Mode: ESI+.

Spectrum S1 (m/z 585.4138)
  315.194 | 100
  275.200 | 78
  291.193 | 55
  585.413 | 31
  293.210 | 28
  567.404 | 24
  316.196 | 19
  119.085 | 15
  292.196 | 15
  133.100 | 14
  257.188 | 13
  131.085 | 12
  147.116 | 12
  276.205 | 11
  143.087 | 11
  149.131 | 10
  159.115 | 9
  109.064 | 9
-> Losses from the precursor: H2O to 567.404. Best ion formula, uncertain: C36H57O6+. This scan alone may not settle the call. RT 4.9 min.

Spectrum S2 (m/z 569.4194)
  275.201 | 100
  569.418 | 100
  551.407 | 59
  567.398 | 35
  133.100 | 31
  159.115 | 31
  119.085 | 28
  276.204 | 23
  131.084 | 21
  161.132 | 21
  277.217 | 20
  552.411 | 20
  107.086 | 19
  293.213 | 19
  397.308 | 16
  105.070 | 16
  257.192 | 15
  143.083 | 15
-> Losses from the precursor: H2O to 551.407. Ion C36H57O5+, likely [M+H]+ of C36H56O5; structure open. RT 5.0 min.

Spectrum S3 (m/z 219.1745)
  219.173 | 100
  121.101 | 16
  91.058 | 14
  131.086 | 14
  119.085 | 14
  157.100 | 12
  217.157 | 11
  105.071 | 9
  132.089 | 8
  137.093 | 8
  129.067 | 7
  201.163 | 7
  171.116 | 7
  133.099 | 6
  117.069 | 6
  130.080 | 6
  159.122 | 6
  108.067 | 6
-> Losses from the precursor: H2O to 201.163. Ion formula C15H23O+; adduct and structure open. RT 5.0 min.

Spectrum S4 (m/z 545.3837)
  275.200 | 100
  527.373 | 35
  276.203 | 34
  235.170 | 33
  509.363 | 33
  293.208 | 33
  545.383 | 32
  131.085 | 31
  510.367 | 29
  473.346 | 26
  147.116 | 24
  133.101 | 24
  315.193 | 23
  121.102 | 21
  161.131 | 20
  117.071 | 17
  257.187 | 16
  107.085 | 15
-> Losses from the precursor: H2O to 527.373, 2 H2O to 509.363. Assigned ions: 527.373 C33H51O5+, 509.363 C33H49O4+, 275.200 C18H27O2+, 235.170 C15H23O2+, 147.116 C11H15+, 131.085 C10H11+. Best ion formula, uncertain: C33H53O6+. RT 5.0 min.
Ranked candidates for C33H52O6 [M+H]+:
C=CC=CC(C)C1OC(=O)C=CC=CC(C)C(O)CC(O)C=CC(C)C(O)C(C)C=C(C)CC(C)C(O)C1C (0.32)
C=C(C=CC=C(CO)C1CCC2(C(CCCO)C(=C(C)C=O)C(CCCO)CC2(C)O)C1O)CCC=C(C)C (0.04)
something else (0.64)

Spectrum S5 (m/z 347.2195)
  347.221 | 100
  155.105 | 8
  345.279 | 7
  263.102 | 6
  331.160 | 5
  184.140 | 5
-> Best ion formula, uncertain: C19H32NaO4+. RT 5.0 min.

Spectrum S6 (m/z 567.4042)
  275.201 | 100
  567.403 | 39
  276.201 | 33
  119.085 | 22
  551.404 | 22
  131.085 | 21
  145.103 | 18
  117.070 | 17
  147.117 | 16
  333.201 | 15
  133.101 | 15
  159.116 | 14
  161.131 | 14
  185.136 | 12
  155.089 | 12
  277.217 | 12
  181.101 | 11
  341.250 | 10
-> Best ion formula, uncertain: C36H55O5+. RT 5.0 min.

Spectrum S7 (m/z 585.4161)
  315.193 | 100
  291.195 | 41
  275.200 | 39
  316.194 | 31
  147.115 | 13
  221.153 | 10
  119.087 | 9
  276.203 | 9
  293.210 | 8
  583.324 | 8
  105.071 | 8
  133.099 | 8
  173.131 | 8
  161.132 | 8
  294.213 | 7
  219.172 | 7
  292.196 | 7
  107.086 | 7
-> By mass alone: 161.132 C12H17+, 107.086 C8H11+, 105.071 C8H9+. Formula: undetermined. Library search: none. RT 5.4 min.

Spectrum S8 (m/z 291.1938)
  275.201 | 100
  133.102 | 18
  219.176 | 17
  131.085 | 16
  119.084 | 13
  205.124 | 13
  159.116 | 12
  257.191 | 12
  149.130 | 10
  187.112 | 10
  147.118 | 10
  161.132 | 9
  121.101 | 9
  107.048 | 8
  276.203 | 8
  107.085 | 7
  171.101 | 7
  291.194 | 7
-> Fragment formulas: 159.116 C12H15+, 133.102 C10H13+, 131.085 C10H11+. Best ion formula, uncertain: C16H28NaO3+. RT 5.7 min.

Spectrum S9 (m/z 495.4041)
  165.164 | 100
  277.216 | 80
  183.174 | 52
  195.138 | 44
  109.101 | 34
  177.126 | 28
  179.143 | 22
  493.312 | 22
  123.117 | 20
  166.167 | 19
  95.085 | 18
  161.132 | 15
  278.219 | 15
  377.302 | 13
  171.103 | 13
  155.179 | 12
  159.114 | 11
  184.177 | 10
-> By mass alone: 165.164 C12H21+, 123.117 C9H15+, 109.101 C8H13+. Ranked ion formulas (unconfirmed): C30H55O5+ 0.69. If right, neutral C30H54O5, [M+H]+. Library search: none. RT 5.7 min.

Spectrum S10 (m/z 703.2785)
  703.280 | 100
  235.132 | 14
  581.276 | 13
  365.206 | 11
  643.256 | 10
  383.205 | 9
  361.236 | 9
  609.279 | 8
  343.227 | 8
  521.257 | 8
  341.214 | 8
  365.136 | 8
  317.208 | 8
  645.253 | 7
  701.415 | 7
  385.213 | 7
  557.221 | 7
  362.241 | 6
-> Losses from the precursor: C2H4O2 to 643.256, C6H10O4 to 557.221. Fragments: 609.279 C27H45O15+, 235.132 C14H19O3+. Best ion formula, uncertain: C30H48NaO17+. RT 6.2 min.

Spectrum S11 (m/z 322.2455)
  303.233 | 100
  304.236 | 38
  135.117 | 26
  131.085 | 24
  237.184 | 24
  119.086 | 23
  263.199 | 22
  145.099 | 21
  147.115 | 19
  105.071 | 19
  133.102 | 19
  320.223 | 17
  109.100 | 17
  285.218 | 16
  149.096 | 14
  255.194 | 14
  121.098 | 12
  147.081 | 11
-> By mass alone: 119.086 C9H11+, 109.100 C8H13+. Formula: undetermined. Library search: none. RT 6.2 min.

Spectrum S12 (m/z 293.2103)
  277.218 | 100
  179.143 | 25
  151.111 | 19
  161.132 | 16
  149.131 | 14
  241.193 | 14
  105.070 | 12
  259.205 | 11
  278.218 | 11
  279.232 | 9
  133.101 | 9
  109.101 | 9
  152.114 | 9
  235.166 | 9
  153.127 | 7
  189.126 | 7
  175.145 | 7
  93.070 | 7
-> Best ion formula, uncertain: C18H29O3+. RT 6.3 min.

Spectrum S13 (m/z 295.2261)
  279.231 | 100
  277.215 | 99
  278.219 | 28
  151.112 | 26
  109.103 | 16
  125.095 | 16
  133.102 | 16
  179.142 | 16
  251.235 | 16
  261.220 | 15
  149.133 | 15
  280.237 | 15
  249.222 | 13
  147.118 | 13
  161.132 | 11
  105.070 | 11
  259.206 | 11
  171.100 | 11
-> Losses from the precursor: H2O to 277.215, 2 H2O to 259.206, CO2 to 251.235. Ion formula C18H31O3+; adduct and structure open. RT 6.4 min.

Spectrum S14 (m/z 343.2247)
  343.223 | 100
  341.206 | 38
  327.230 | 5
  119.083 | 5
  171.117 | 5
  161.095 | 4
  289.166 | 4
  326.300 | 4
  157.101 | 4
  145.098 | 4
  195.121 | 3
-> Ion C20H32NaO3+, likely [M+Na]+ of C20H32O3; structure open. RT 6.6 min.

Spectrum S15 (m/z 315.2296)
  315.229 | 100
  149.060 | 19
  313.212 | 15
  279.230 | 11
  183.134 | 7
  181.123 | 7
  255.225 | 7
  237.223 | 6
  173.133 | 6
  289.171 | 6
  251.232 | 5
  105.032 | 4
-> Ion C19H32NaO2+, likely [M+Na]+ of C19H32O2; structure open. RT 6.7 min.

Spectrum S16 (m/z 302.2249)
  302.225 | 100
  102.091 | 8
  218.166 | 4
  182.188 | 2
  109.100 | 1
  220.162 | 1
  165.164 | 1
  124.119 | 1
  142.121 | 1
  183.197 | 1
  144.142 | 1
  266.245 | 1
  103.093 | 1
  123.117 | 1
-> By mass alone: 165.164 C12H21+, 123.117 C9H15+. Ranked ion formulas (unconfirmed): C16H33NO2P+ 0.52. If right, neutral C16H32NO2P, [M+H]+. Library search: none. RT 6.8 min.

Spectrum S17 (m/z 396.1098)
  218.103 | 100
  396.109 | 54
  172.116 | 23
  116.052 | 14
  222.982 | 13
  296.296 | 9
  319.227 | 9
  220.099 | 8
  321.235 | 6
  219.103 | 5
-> Ion C17H27NNaO2S3+, likely [M+Na]+ of C17H27NO2S3; structure open. RT 6.8 min.
Ranked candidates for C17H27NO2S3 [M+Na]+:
CCCCN(CCCC)C(=S)SCS(=O)(=O)c1ccc(C)cc1 (in silico) (0.18)
something else (0.82)

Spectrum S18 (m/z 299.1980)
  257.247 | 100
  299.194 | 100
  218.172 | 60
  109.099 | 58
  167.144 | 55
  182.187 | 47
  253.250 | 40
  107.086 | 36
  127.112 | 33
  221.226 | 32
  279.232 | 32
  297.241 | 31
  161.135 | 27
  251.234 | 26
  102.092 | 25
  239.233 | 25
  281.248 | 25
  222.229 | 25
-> By mass alone: 167.144 C11H19O+, 107.086 C8H11+, 102.092 C5H12NO+. Formula: undetermined. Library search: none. RT 6.9 min.

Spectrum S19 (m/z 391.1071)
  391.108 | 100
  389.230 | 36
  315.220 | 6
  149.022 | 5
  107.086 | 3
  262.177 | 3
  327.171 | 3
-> Ion formula C21H21NaO4P+; adduct and structure open. This ion alone may not settle the call. RT 6.9 min.

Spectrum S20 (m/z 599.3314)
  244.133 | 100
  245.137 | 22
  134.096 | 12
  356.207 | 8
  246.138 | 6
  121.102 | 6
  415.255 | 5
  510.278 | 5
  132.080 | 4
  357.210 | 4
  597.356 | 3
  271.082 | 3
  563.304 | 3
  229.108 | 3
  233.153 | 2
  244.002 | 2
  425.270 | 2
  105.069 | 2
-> By mass alone: 134.096 C9H12N+, 121.102 C9H13+. Formula: undetermined. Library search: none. RT 7.0 min.

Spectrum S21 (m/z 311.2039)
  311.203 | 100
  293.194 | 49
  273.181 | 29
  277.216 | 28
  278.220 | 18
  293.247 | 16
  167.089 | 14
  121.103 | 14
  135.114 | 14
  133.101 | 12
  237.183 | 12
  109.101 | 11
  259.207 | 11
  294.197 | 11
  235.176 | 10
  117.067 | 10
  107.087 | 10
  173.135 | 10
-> Losses from the precursor: H2O to 293.194, H2S to 277.216. Best ion formula, uncertain: C18H31O2S+. RT 7.1 min.

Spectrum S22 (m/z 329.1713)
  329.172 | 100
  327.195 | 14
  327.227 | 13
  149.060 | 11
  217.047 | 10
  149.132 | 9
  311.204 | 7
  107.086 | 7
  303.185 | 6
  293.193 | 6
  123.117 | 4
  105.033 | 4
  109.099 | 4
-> Ion formula C18H26NaO4+; adduct and structure open. This scan alone may not settle the call. RT 7.3 min.

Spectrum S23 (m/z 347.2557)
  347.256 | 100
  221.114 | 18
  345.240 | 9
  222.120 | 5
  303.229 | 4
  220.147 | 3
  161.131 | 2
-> Ranked ion formulas (unconfirmed): C17H35N2O5+ 0.14; C20H36NaO3+ 0.09. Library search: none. RT 7.4 min.

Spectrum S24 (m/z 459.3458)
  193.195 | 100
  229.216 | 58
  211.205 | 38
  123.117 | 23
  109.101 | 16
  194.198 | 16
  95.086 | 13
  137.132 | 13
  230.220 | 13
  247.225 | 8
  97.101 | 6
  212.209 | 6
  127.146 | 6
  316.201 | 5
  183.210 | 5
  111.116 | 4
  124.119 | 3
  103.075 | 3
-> By mass alone: 123.117 C9H15+, 109.101 C8H13+, 95.086 C7H11+. Ranked ion formulas (unconfirmed): C29H47O4+ 0.51. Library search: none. RT 7.4 min.

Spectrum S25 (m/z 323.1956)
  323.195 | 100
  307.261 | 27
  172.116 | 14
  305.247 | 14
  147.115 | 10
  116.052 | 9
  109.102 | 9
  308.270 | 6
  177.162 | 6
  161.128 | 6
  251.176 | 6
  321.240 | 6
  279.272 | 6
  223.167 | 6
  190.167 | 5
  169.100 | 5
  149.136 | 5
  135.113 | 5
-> By mass alone: 169.100 C13H13+, 109.102 C8H13+. Formula: undetermined. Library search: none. RT 7.5 min.

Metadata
Organism or sample type: Cyanobacteria
MS platform: maXis
Title: Cyanobacteria Plate 32 33 34
Keywords: cyanobacterial extracts
